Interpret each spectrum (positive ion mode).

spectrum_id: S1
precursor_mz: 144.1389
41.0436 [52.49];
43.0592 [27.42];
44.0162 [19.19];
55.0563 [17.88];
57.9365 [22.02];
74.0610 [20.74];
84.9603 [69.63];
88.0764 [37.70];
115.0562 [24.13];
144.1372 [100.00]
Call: Composition C8H18NO+; not identified further. Some main peaks are unassigned, so the spectrum may be mixed. tR 290 s.

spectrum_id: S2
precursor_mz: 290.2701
43.0587 [2.04];
57.0724 [3.13];
70.0661 [7.51] [C4H8N+];
71.0873 [1.75];
88.0752 [12.96] [C4H10NO+];
102.0933 [9.07];
228.2314 [59.62] [C14H30NO+];
272.2567 [5.13] [C16H34NO2+];
290.2677 [100.00] [precursor]
Call: C16H36NO3+; most likely C16H35NO3 as [M+H]+. No structure assigned. (p = 0.79). tR 291 s.
Chance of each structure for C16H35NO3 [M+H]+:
  0.23 N,N-bis(2-hydroxyethyl)dodecan-1-amine oxide, CCCCCCCCCCCC[N+]([O-])(CCO)CCO
  0.21 2-[decyl-[2-(2-hydroxyethoxy)ethyl]amino]ethanol, CCCCCCCCCCN(CCO)CCOCCO
  0.05 1-[bis(2-hydroxyethyl)amino]dodecan-2-ol, CCCCCCCCCCC(O)CN(CCO)CCO
  0.51 other

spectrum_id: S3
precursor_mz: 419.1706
46.0690 [5.69];
91.0541 [13.34] [C7H7+];
93.0680 [2.70];
119.0499 [100.00] [C8H7O+];
129.0491 [9.53];
149.0222 [10.24] [C8H5O3+];
309.1024 [4.92]
Call: C22H27O8+; most likely C22H26O8 as [M+H]+. No structure assigned. This scan alone may not settle the call. (p = 0.86). tR 293 s.

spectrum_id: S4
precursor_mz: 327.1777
51.0307 [3.68];
77.0392 [4.07] [C6H5+];
81.0691 [3.71];
98.9829 [13.31];
98.9910 [7.70];
135.0418 [4.79] [C6H8NaO2+];
152.0651 [6.99];
215.0258 [4.54];
228.0972 [4.67];
327.1772 [100.00] [precursor]
Call: Tentative composition C15H28NaO6+. This ion alone may not settle the call. (p = 0.86). tR 294 s.

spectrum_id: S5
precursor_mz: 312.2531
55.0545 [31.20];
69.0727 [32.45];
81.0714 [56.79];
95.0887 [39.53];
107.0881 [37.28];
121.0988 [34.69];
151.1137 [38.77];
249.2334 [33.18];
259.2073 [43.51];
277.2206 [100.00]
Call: Composition C18H34NO3+; not identified further. Some main peaks are unassigned, so the spectrum may be mixed. tR 295 s.

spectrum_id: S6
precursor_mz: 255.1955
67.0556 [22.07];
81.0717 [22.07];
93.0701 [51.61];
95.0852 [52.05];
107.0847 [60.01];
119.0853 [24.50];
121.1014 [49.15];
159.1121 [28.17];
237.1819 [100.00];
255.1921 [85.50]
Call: Low-mass fragments fit 121.1014 C9H13+, 93.0701 C7H9+, 67.0556 C5H7+. tR 295 s.

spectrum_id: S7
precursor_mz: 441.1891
137.0591 [83.69] [C8H9O2+];
189.0564 [35.82] [C11H9O3+];
215.0699 [41.67] [C13H11O3+];
247.0729 [27.29];
289.0875 [25.51];
307.0996 [65.04] [C19H15O4+];
321.1118 [33.96] [C20H17O4+];
339.1252 [100.00] [C20H19O5+];
357.1365 [29.83] [C20H21O6+];
441.1916 [39.79] [precursor]
Call: Tentative composition C25H29O7+. (p = 0.63). tR 296 s.
Chance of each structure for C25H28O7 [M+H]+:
  0.43 COc1cc(C2Oc3c(OC)cc(C=CC=O)cc3C2COC(=O)CC(C)C)ccc1O
  0.57 other

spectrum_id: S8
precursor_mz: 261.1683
55.0204 [16.61];
91.0547 [2.79];
99.0442 [100.00] [C5H7O2+];
135.9483 [2.13];
141.9601 [3.05];
160.9884 [4.80];
243.1213 [2.66]
Call: C13H25O5+; most likely C13H24O5 as [M+H]+. No structure assigned. Likely class: Carboxylic acids and derivatives. (p = 0.81). tR 297 s.
Chance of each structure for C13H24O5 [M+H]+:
  0.46 2-[2-(2-butoxyethoxy)ethoxy]ethyl prop-2-enoate, C=CC(=O)OCCOCCOCCOCCCC
  0.54 other

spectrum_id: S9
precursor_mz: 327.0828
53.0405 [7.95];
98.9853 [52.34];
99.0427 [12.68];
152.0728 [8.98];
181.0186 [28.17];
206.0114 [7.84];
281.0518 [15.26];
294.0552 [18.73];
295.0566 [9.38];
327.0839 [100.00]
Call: Neutral losses: CH4O to 295.0566. tR 297 s.

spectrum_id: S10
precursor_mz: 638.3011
69.0342 [49.27] [C4H5O+];
155.0715 [100.00] [C8H11O3+];
173.0799 [17.27] [C8H13O4+];
241.1078 [25.17] [C12H17O5+];
259.1170 [79.54] [C12H19O6+];
345.1548 [44.46] [C16H25O8+];
431.1723 [38.48] [C16H31O13+];
431.1898 [33.67] [C20H31O10+];
535.2302 [48.24];
621.2668 [28.86]
Call: Composition C28H48NO15+; not identified further. Likely class: Carboxylic acids and derivatives. This scan alone may not settle the call. (p = 0.95). tR 298 s.

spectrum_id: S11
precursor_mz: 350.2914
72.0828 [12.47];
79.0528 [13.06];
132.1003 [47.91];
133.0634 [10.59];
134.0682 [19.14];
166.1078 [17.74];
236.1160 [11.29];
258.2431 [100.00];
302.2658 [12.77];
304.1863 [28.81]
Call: Unknown. tR 299 s.

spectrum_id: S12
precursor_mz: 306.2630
45.0329 [3.04] [C2H5O+];
58.0678 [2.30];
86.0634 [2.33];
88.0764 [18.58] [C4H10NO+];
132.1044 [7.52];
162.1132 [5.13] [C7H16NO3+];
214.2149 [38.50] [C13H28NO+];
258.2403 [10.92];
258.2545 [2.43];
306.2618 [100.00] [precursor]
Call: Tentative composition C16H36NO4+. (p = 0.89). tR 302 s.
Chance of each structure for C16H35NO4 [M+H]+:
  0.09 3-[decyl(2,3-dihydroxypropyl)amino]propane-1,2-diol, CCCCCCCCCCN(CC(O)CO)CC(O)CO
  0.06 CCCCCCCCCC[N+]([O-])(CCO)CCOCCO (in silico)
  0.85 other

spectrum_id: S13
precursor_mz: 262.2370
56.0495 [3.34] [C3H6N+];
57.0721 [2.19];
74.0607 [6.92] [C3H8NO+];
88.0763 [39.60] [C4H10NO+];
102.9447 [2.26];
116.9638 [2.90];
118.0828 [3.88];
122.0805 [4.44] [C4H12NO3+];
214.2147 [73.44] [C13H28NO+];
262.2372 [100.00] [precursor]
Call: [M+H]+ of C14H31NO3; a weak lead is N,N-bis(2-hydroxyethyl)decan-1-amine oxide, CCCCCCCCCC[N+]([O-])(CCO)CCO or something close to it. (p = 0.63). tR 302 s.
Chance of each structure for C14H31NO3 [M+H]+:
  0.63 N,N-bis(2-hydroxyethyl)decan-1-amine oxide, CCCCCCCCCC[N+]([O-])(CCO)CCO
  0.37 other

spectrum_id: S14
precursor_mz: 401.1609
119.0502 [50.05] [C8H7O+];
151.0396 [100.00] [C8H7O3+];
153.0483 [51.27];
179.0308 [27.71];
221.1195 [17.60] [C13H17O3+];
231.1003 [26.98] [C14H15O3+];
249.1115 [28.03] [C14H17O4+];
327.0982 [21.41];
345.0986 [65.97] [C18H17O7+];
383.2007 [23.17]
Call: Tentative composition C22H25O7+. (p = 0.59). tR 302 s.

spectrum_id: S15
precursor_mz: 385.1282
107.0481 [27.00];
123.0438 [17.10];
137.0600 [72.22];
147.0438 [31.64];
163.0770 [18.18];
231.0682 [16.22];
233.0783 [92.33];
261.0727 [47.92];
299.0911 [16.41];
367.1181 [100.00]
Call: Neutral losses: H2O to 367.1181. tR 303 s.

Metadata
Source given for the study: unidentified soil organisms
Acquired on: TripleTOF 5600
Method: positive mode, TripleTOF 5600
Material: soil
Dataset: Nitrogen deposition soil samples
